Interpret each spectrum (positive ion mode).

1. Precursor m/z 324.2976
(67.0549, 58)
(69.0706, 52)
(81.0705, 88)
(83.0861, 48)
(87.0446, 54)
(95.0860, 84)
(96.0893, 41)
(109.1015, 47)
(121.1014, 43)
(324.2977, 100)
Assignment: Best ion formula, uncertain: C21H39O2+. What was isolated is the M+1 isotope of that ion. (p = 0.89). RT 356 s.

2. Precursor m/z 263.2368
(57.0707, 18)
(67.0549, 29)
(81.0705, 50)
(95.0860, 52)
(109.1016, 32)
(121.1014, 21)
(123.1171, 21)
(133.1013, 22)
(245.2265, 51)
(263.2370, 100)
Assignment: Ion formula C18H31O+; adduct and structure open. Likely class: Fatty Acyls. (p = 1.00). RT 357 s.
Annotated peaks: 263.2370 C18H31O+ precursor; 245.2265 C18H29+ (loss of H2O); 133.1013 C10H13+; 123.1171 C9H15+; 121.1014 C9H13+; 109.1016 C8H13+; 95.0860 C7H11+; 81.0705 C6H9+; 67.0549 C5H7+; 57.0707 C4H9+

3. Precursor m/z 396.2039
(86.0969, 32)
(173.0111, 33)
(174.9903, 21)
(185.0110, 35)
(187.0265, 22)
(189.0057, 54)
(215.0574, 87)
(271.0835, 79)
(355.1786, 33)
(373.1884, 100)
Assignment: Reads as metal adduct ion. (p = 0.60). RT 357 s.

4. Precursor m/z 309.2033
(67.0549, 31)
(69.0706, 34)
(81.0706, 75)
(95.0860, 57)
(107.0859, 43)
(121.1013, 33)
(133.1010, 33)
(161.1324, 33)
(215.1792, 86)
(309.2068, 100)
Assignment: Small ions: 107.0859 C8H11+, 95.0860 C7H11+, 81.0706 C6H9+, 69.0706 C5H9+, 67.0549 C5H7+. Formula candidates: C16H30NaO4+, score 0.10. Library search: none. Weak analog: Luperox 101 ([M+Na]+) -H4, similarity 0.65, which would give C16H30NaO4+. RT 359 s.

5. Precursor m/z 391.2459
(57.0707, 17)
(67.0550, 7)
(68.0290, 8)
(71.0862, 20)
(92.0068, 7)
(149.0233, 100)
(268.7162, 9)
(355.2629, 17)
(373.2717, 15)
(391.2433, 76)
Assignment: Small ions: 71.0862 C5H11+, 67.0550 C5H7+, 57.0707 C4H9+. Formula: undetermined. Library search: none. RT 361 s.

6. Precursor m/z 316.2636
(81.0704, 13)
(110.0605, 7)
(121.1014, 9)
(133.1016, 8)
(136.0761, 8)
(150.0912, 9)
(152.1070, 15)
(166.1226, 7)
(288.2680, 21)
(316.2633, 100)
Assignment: Best ion formula, uncertain: C21H34NO+. (p = 0.70). RT 362 s.
Annotated peaks: 316.2633 C21H34NO+ precursor; 288.2680 C20H34N+ (loss of CO); 166.1226 C10H16NO+; 152.1070 C9H14NO+; 150.0912 C9H12NO+; 136.0761 C8H10NO+; 133.1016 C10H13+; 121.1014 C9H13+; 110.0605 C6H8NO+; 81.0704 C6H9+
Ranked candidates for C21H33NO [M+H]+: CC12CCCCC1CCC1C2CCC2(C)C1CCC2(O)CC#N 13%; CC(=NO)C1=CCC2C3CCC4CCCCC4(C)C3CCC12C 7%; CC12CCCCC1CCC1C2CCC2(C)C(CC#N)CCC12O 5%; not listed 75%

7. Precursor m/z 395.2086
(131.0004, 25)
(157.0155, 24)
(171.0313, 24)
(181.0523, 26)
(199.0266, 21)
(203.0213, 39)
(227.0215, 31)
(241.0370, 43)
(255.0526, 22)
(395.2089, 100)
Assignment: Reads as metal adduct ion. (p = 0.73). RT 364 s.

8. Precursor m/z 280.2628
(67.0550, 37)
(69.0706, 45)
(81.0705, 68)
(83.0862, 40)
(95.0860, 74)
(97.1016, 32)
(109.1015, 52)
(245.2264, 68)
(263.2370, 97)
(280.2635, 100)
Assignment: Tentatively the lipid FA 18:2 amide (C18H33NO, [M+H]+). (p = 0.66). RT 364 s.
Annotated peaks: 280.2635 C18H34NO+ precursor; 263.2370 C18H31O+ (loss of NH3); 245.2264 C18H29+ (loss of H2O + NH3); 109.1015 C8H13+; 97.1016 C7H13+; 95.0860 C7H11+; 83.0862 C6H11+; 81.0705 C6H9+; 69.0706 C5H9+; 67.0550 C5H7+

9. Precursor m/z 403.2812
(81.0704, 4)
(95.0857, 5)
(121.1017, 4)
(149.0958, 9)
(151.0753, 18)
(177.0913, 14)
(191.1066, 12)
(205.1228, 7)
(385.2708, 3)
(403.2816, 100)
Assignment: Precursor loses H2O to 385.2708. Small ions: 121.1017 C9H13+, 95.0857 C7H11+, 81.0704 C6H9+. Formula candidates: C20H39N2O6+, score 0.28; C23H40NaO4+, score 0.18. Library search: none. RT 365 s.

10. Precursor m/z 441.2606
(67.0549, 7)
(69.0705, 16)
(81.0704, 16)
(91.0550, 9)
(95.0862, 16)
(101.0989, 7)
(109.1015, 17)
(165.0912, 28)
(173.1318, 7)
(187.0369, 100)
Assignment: Ion C25H38NaO5+, likely [M+Na]+ of C25H38O5; structure open. (p = 0.74). RT 367 s.
Annotated peaks: 187.0369 C9H8NaO3+; 165.0912 C10H13O2+; 109.1015 C8H13+; 95.0862 C7H11+; 91.0550 C7H7+; 81.0704 C6H9+; 69.0705 C5H9+; 67.0549 C5H7+

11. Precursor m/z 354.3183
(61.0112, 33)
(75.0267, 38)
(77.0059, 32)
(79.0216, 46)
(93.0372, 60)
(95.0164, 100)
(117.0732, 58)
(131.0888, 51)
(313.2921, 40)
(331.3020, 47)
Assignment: Formula: undetermined. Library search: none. RT 371 s.

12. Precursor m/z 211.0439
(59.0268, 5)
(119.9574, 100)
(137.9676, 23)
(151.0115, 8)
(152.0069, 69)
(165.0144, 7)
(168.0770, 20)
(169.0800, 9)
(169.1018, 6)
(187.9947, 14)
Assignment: Formula: undetermined. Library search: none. RT 376 s.

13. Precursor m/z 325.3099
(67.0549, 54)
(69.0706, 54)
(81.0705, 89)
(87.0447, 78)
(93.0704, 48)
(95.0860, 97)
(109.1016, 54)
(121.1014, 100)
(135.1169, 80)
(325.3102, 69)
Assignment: Tentatively the lipid FA 21:1 (C21H40O2, [M+H]+). (p = 0.68). RT 379 s.
Annotated peaks: 325.3102 C21H41O2+ precursor; 135.1169 C10H15+; 121.1014 C9H13+; 109.1016 C8H13+; 95.0860 C7H11+; 93.0704 C7H9+; 87.0447 C4H7O2+; 81.0705 C6H9+; 69.0706 C5H9+; 67.0549 C5H7+

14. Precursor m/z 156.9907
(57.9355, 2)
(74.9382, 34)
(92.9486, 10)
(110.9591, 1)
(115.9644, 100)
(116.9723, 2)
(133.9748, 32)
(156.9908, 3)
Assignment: Reads as inorganic or metal-containing ion. (p = 0.80). RT 385 s.

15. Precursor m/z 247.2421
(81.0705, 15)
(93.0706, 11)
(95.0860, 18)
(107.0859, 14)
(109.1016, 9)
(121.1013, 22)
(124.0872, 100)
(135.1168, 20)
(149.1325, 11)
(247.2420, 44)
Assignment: Ion formula C18H31+; adduct and structure open. (p = 1.00). RT 387 s.
Annotated peaks: 247.2420 C18H31+ precursor; 149.1325 C11H17+ (loss of C7H14); 135.1168 C10H15+; 121.1013 C9H13+; 109.1016 C8H13+; 107.0859 C8H11+; 95.0860 C7H11+; 93.0706 C7H9+; 81.0705 C6H9+
Ranked candidates: octadeca-7,9,12-trien-6-ol, CCCCCC=CCC=CC=CC(O)CCCCC as [M+H-H2O]+ 16%; octadeca-9,12,15-trien-8-ol, CCC=CCC=CCC=CC(O)CCCCCCC as [M+H-H2O]+ 8%; octadeca-3,6,9,12-tetraene, CCC=CCC=CCC=CCC=CCCCCC as [M+H]+ 6%; not listed 70%

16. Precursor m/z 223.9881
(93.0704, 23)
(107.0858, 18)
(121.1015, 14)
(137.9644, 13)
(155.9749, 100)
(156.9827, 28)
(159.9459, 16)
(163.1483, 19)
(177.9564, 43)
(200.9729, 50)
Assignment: Reads as inorganic or metal-containing ion. (p = 0.80). RT 388 s.

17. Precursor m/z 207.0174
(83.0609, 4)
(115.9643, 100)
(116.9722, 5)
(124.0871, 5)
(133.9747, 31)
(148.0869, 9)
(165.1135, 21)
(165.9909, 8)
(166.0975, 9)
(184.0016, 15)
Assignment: Formula: undetermined. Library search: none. RT 390 s.

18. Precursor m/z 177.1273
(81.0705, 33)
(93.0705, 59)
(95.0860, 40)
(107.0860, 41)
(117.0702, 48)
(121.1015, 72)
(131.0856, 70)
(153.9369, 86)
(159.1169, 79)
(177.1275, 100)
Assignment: Ion formula C12H17O+; adduct and structure open. (p = 1.00). RT 390 s.
Annotated peaks: 177.1275 C12H17O+ precursor; 159.1169 C12H15+ (loss of H2O); 131.0856 C10H11+ (loss of C2H6O); 121.1015 C9H13+ (loss of C3H4O); 117.0702 C9H9+ (loss of C3H8O); 107.0860 C8H11+ (loss of C4H6O); 95.0860 C7H11+ (loss of C5H6O); 93.0705 C7H9+ (loss of C5H8O); 81.0705 C6H9+ (loss of C6H8O)

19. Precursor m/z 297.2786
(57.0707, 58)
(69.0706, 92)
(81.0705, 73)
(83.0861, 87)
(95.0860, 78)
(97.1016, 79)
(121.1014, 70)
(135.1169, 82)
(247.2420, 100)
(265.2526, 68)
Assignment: Tentatively the lipid FA 18:1 methyl ester (C19H36O2, [M+H]+). (p = 0.65). RT 392 s.
Annotated peaks: 265.2526 C18H33O+ (loss of CH4O); 247.2420 C18H31+ (loss of CH6O2); 135.1169 C10H15+; 121.1014 C9H13+; 97.1016 C7H13+; 95.0860 C7H11+; 83.0861 C6H11+; 81.0705 C6H9+; 69.0706 C5H9+; 57.0707 C4H9+

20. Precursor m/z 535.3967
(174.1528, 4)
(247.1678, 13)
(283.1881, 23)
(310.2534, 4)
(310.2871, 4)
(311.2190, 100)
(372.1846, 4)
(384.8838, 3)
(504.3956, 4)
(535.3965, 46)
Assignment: Best ion formula, uncertain: C30H56NaO6+. (p = 0.80). RT 393 s.
Annotated peaks: 535.3965 C30H56NaO6+ precursor; 311.2190 C16H32NaO4+; 283.1881 C14H28NaO4+; 247.1678 C14H24NaO2+

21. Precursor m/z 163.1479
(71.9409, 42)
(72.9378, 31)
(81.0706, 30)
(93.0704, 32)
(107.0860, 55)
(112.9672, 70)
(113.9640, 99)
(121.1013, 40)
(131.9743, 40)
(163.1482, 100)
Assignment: Ion formula C12H19+; adduct and structure open. May be an in-source fragment. RT 394 s.

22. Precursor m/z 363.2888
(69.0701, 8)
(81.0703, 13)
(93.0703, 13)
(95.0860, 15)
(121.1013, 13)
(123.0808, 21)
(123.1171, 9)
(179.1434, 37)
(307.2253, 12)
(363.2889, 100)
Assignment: Best ion formula, uncertain: C23H39O3+. (p = 0.70). RT 395 s.
Annotated peaks: 363.2889 C23H39O3+ precursor; 179.1434 C12H19O+; 123.1171 C9H15+; 123.0808 C8H11O+; 121.1013 C9H13+; 95.0860 C7H11+; 93.0703 C7H9+; 81.0703 C6H9+; 69.0701 C5H9+

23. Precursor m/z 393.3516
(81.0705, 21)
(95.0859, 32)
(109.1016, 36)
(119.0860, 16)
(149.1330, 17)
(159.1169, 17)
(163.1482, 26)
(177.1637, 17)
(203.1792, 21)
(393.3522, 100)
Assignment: Best ion formula, uncertain: C29H45+. (p = 0.86). RT 398 s.
Annotated peaks: 393.3522 C29H45+ precursor; 203.1792 C15H23+; 177.1637 C13H21+; 163.1482 C12H19+; 159.1169 C12H15+; 149.1330 C11H17+; 119.0860 C9H11+; 109.1016 C8H13+; 95.0859 C7H11+; 81.0705 C6H9+

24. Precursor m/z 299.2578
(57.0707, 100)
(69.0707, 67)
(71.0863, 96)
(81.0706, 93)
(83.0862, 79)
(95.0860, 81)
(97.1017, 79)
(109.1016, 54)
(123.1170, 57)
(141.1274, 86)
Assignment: Ion C18H35O3+, likely [M+H]+ of C18H34O3; structure open. Likely class: Fatty Acyls. (p = 0.84). RT 401 s.
Annotated peaks: 141.1274 C9H17O+; 123.1170 C9H15+; 109.1016 C8H13+; 97.1017 C7H13+; 95.0860 C7H11+; 83.0862 C6H11+; 81.0706 C6H9+; 71.0863 C5H11+; 69.0707 C5H9+; 57.0707 C4H9+
Ranked candidates for C18H34O3 [M+H]+: 9-Oxooctadecanoic acid, CCCCCCCCCC(=O)CCCCCCCC(=O)O 30%; 10-Oxooctadecanoic acid, CCCCCCCCC(=O)CCCCCCCCC(=O)O 5%; FA 18:1+1O, CCCCCCCCC1OC1CCCCCCCC(=O)O 4%; not listed 61%

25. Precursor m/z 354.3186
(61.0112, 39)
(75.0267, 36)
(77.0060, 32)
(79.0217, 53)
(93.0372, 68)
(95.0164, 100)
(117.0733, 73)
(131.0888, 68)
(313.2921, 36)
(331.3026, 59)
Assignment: Formula: undetermined. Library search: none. RT 402 s.

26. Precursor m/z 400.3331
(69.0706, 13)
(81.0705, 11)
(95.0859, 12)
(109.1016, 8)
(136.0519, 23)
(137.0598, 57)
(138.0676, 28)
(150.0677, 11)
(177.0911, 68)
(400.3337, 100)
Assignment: Small ions: 109.1016 C8H13+, 95.0859 C7H11+, 81.0705 C6H9+, 69.0706 C5H9+. Formula: undetermined. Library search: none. RT 403 s.

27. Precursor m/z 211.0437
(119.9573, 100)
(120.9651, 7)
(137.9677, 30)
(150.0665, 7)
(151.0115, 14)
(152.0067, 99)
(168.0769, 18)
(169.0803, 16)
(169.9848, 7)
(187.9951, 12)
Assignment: Formula: undetermined. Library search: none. RT 404 s.

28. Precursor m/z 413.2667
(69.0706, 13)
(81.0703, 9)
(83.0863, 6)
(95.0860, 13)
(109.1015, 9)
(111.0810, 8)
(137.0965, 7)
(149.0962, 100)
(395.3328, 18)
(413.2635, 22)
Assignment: Best ion formula, uncertain: C24H38NaO4+. (p = 0.68). RT 408 s.
Annotated peaks: 413.2635 C24H38NaO4+ precursor; 149.0962 C10H13O+; 137.0965 C9H13O+; 111.0810 C7H11O+; 109.1015 C8H13+; 95.0860 C7H11+; 83.0863 C6H11+; 81.0703 C6H9+; 69.0706 C5H9+

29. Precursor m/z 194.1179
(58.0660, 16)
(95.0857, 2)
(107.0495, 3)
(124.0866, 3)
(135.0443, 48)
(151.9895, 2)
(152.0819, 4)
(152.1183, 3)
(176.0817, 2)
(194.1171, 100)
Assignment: [M]+ of C11H16NO2; best candidate, uncertain: (4-carboxyphenyl)methyl-trimethylazanium, C[N+](C)(C)Cc1ccc(C(=O)O)cc1. (p = 0.56). RT 409 s.
Annotated peaks: 194.1171 C11H16NO2+ precursor; 135.0443 C8H7O2+ (loss of C3H9N); 107.0495 C7H7O+ (loss of C4H9NO); 95.0857 C7H11+ (loss of C4H5NO2); 58.0660 C3H8N+
Ranked candidates for C11H16NO2 [M]+: (4-carboxyphenyl)methyl-trimethylazanium, C[N+](C)(C)Cc1ccc(C(=O)O)cc1 56%; (3-carboxyphenyl)methyl-trimethylazanium, C[N+](C)(C)Cc1cccc(C(=O)O)c1 6%; not listed 38%

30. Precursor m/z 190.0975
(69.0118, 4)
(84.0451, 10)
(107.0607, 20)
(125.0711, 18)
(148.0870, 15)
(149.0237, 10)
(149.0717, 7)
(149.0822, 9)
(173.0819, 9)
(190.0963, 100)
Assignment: Precursor loses C2H2O to 148.0870. Formula candidates: C10H12N3O+, score 0.82. The first would be C10H11N3O as [M+H]+. If C10H12N3O+: main product ions: 149.0717 C8H9N2O+, 148.0870 C8H10N3+, 125.0711 C6H9N2O+, 107.0607 C6H7N2+, 84.0451 C4H6NO+. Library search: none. RT 409 s.

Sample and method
Species: Homo sapiens
Mass spectrometer: Q Exactive
Study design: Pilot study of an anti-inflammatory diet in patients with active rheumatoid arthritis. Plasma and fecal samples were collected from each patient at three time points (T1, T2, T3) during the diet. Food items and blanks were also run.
This injection: method: C18 reverse phase, ESI positive, Q Exactive; treatment: anti-inflammatory diet; material: feces; extract: methanol-water (1:1); time: visit T2; clinical group: rheumatoid arthritis
Data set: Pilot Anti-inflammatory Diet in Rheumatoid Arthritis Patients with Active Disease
Keywords: rheumatoid arthritis, diet
